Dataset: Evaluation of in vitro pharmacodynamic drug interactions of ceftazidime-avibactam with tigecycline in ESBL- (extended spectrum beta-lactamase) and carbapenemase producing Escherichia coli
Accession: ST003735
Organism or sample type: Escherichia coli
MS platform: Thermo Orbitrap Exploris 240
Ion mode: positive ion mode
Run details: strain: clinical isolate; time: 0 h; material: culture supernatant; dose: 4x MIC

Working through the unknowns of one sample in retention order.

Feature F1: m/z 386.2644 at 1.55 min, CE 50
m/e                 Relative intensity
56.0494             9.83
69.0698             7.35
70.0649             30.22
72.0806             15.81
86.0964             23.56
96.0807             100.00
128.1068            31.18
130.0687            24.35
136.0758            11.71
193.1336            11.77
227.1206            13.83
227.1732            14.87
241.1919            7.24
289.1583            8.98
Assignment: Tentative composition C19H36N3O5+. (p = 0.58)

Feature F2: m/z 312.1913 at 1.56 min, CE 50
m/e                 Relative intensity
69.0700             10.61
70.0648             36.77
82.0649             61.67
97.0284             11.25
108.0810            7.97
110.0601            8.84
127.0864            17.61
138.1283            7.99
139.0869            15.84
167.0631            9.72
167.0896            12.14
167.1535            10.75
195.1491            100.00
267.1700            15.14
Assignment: Mass differences fit CH3NO to 267.1700. Tentative composition C15H26N3O4+. (p = 0.53)

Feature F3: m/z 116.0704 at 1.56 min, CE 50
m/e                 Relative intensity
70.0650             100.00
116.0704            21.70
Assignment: Mass differences fit CH2O2 to 70.0650. Likely formula C5H9NO2 ([M+H]+, ion C5H10NO2+). Likely class: Carboxylic acids and derivatives. This scan alone may not settle the call. (p = 0.78).
Possible structures for C5H9NO2 [M+H]+ (probability): Proline, O=C(O)C1CCCN1 33% | not listed 67%

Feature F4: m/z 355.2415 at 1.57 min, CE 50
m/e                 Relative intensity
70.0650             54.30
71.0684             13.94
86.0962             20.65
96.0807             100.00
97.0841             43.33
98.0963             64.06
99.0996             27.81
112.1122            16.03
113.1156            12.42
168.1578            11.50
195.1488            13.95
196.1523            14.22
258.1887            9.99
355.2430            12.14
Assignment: Likely formula C18H31N3O4 ([M+H]+, ion C18H32N3O4+). The selected precursor is its M+1 isotope peak. (p = 0.80)

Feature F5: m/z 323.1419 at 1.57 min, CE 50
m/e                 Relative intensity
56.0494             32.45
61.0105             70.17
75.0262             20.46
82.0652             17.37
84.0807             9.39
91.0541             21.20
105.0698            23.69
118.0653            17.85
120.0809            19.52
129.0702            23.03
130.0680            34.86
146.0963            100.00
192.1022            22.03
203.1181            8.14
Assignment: Likely formula C16H22N2O3S ([M+H]+, ion C16H23N2O3S+). Likely class: Carboxylic acids and derivatives. (p = 0.76)

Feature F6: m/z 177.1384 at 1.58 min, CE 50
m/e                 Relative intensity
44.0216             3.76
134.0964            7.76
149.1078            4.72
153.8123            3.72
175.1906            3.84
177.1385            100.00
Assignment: Mass differences fit C2H4 to 149.1078. Likely formula C11H16N2 ([M+H]+, ion C11H17N2+). (p = 0.71).
Possible structures for C11H16N2 [M+H]+ (probability): 1-(3-Methylphenyl)piperazine, Cc1cccc(N2CCNCC2)c1 27% | not listed 73%

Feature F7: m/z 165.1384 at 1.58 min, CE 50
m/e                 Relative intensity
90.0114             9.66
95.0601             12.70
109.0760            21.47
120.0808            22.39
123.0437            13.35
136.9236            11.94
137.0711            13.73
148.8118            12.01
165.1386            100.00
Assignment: Mass differences fit C2H7N to 120.0808, C4H8 to 109.0760. Tentative composition C10H17N2+.

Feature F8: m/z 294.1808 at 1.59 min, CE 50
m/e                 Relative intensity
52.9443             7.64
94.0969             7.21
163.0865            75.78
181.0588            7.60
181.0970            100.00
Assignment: Likely formula C15H23N3O3 ([M+H]+, ion C15H24N3O3+). (p = 0.75)

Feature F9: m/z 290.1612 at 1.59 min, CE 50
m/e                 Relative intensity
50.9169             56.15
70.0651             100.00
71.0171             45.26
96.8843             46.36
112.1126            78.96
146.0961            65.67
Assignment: Likely formula C13H24N2O3S ([M+H]+, ion C13H25N2O3S+). The selected precursor is its M+1 isotope peak. (p = 0.72)

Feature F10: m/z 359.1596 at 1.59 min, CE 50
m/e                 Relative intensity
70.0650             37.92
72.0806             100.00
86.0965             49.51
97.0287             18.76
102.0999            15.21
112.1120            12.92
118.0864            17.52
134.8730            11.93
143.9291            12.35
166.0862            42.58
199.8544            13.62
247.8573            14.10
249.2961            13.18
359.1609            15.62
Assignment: Likely formula C19H22N2O5 ([M+H]+, ion C19H23N2O5+). Likely class: Carboxylic acids and derivatives. This scan alone may not settle the call. (p = 0.89) The spectrum may be mixed.

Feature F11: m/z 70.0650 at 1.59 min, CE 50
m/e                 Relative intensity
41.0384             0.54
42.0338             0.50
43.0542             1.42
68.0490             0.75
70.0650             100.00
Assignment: Mass differences fit HCN to 43.0542, C2H4 to 42.0338. Likely formula C4H7N ([M+H]+, ion C4H8N+). (p = 0.88).
Possible structures for C4H7N [M+H]+ (probability): 1-Pyrroline, C1=NCCC1 20% | not listed 80%

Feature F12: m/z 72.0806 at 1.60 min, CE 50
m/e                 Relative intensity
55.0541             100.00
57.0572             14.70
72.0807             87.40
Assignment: Mass differences fit NH3 to 55.0541. Composition C4H10N+; not identified further. Possibly formed in the source. (p = 1.00)

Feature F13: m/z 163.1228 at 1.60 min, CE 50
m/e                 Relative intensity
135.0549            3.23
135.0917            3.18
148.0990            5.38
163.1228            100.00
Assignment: Mass differences fit C2H4 to 135.0917. Likely formula C10H14N2 ([M+H]+, ion C10H15N2+). (p = 0.83).
Possible structures for C10H14N2 [M+H]+ (probability): 1-methyl-3,4-dihydro-2H-quinolin-7-amine, CN1CCCc2ccc(N)cc21 11% | CCc1c(C)nc2n1CCC=C2 (in silico) 7% | not listed 82%

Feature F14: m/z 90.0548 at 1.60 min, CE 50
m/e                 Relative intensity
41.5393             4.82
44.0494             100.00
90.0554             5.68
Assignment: Mass differences fit CH2O2 to 44.0494. Likely formula C3H7NO2 ([M+H]+, ion C3H8NO2+). This scan alone may not settle the call. (p = 0.71).
Possible structures for C3H7NO2 [M+H]+ (probability): Alanine, CC(N)C(=O)O 26% | not listed 74%

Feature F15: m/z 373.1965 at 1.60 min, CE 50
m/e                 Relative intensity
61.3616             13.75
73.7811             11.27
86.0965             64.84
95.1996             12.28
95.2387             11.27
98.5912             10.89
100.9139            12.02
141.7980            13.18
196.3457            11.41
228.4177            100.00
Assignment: Composition C17H29N2O7+; not identified further. This scan alone may not settle the call. Much of the strong signal is not assigned to this ion.

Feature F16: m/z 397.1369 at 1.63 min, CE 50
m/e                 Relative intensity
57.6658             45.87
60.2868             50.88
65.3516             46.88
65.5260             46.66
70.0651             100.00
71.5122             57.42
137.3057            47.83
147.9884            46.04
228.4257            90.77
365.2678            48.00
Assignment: Tentative composition C16H26KN2O7+. This ion alone may not settle the call. Much of the strong signal is not assigned to this ion.

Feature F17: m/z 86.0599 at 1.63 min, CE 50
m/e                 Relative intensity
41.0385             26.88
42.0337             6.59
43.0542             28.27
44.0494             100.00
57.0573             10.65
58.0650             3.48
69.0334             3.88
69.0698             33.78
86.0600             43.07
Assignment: Mass differences fit C2H2O to 44.0494. Likely formula C4H7NO ([M+H]+, ion C4H8NO+). (p = 0.90) The spectrum may be mixed.
Possible structures for C4H7NO [M+H]+ (probability): pyrrolidin-3-one, O=C1CCNC1 10% | 2-methylazetidin-3-one, CC1NCC1=O 3% | not listed 87%

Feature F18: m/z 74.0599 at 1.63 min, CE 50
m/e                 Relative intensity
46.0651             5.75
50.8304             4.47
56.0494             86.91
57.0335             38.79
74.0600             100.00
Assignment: Mass differences fit NH3 to 57.0335, H2O to 56.0494. Likely formula C3H7NO ([M+H]+, ion C3H8NO+). (p = 0.89).
Possible structures for C3H7NO [M+H]+ (probability): Aminoacetone, CC(=O)CN 39% | Propanamide, CCC(N)=O 9% | 2-aminoprop-2-en-1-ol, C=C(N)CO 3% | not listed 49%

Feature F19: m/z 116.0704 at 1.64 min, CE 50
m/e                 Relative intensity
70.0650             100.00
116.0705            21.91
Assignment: Mass differences fit CH2O2 to 70.0650. Likely formula C5H9NO2 ([M+H]+, ion C5H10NO2+). Likely class: Carboxylic acids and derivatives. This scan alone may not settle the call. (p = 0.78).
Possible structures for C5H9NO2 [M+H]+ (probability): Proline, O=C(O)C1CCCN1 33% | not listed 67%

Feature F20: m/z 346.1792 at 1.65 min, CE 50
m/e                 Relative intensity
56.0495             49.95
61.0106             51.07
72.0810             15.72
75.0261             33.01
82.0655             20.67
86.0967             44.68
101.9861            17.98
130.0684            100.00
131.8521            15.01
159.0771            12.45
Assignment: Small ions: 86.0967 C5H12N+, 82.0655 C5H8N+, 72.0810 C4H10N+, 56.0495 C3H6N+. Possible markers: 86.0967 (leucine or isoleucine immonium). Tentative formulas, best first: C15H28N3O4S+ (80% of fragment height). The first would be C15H27N3O4S as [M+H]+.

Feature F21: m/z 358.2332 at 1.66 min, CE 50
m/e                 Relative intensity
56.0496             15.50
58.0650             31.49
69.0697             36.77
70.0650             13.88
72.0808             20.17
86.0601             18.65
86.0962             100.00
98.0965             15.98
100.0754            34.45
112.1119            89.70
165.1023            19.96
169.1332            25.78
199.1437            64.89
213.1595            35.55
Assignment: Likely formula C17H31N3O5 ([M+H]+, ion C17H32N3O5+). (p = 0.82)

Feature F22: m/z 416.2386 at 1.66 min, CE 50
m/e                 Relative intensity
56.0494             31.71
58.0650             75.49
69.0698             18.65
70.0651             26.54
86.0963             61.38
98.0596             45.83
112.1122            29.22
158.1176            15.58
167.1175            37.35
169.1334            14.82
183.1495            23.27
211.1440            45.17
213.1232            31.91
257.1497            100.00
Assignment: Tentative composition C19H34N3O7+. (p = 0.55)

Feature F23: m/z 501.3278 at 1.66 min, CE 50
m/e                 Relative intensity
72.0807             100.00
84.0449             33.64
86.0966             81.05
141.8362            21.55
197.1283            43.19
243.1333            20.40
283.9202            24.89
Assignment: Small ions: 86.0966 C5H12N+, 72.0807 C4H10N+. Possible markers: 86.0966 (leucine or isoleucine immonium). Tentative formulas, best first: C24H45N4O7+ (66% of fragment height).

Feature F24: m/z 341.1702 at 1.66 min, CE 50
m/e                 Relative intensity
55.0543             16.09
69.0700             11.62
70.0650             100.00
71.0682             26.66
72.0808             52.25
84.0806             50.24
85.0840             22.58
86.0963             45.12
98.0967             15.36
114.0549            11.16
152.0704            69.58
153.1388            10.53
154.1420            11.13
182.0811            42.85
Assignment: Tentative composition C16H25N2O6+. (p = 0.70)

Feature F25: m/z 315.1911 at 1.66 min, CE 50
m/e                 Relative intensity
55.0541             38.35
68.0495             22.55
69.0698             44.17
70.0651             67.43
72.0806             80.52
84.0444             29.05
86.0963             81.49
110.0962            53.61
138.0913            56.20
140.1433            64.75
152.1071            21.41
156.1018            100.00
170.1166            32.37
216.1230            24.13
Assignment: Tentative composition C15H27N2O5+. (p = 0.65)

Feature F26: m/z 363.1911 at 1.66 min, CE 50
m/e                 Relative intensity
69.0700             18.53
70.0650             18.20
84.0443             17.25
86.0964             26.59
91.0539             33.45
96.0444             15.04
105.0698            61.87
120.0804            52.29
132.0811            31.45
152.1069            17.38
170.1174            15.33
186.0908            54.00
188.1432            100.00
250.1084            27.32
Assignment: Tentative composition C19H27N2O5+. (p = 0.82)

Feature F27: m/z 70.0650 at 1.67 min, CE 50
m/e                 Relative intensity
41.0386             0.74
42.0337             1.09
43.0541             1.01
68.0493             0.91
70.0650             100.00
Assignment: Mass differences fit HCN to 43.0541, C2H4 to 42.0337. Likely formula C4H7N ([M+H]+, ion C4H8N+). (p = 0.86).
Possible structures for C4H7N [M+H]+ (probability): 1-Pyrroline, C1=NCCC1 20% | not listed 80%

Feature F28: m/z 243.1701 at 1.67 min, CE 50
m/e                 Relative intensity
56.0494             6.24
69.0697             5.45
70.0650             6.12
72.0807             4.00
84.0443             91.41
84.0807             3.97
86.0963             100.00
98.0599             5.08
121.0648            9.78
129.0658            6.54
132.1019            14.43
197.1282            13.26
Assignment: Tentative composition C12H23N2O3+. Likely class: Carboxylic acids and derivatives. (p = 0.83) The spectrum may be mixed.

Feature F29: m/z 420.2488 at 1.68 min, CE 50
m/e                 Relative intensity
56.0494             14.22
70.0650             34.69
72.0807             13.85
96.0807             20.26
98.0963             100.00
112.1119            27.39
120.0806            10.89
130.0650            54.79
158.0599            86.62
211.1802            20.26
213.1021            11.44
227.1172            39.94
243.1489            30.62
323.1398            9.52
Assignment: Small ions: 130.0650 C9H8N+, 112.1119 C7H14N+, 98.0963 C6H12N+, 96.0807 C6H10N+, 70.0650 C4H8N+. Possible markers: 130.0650 (indole methylene), 70.0650 (proline immonium). Tentative formulas, best first: C22H34N3O5+ (94% of fragment height). The first would be C22H33N3O5 as [M+H]+.
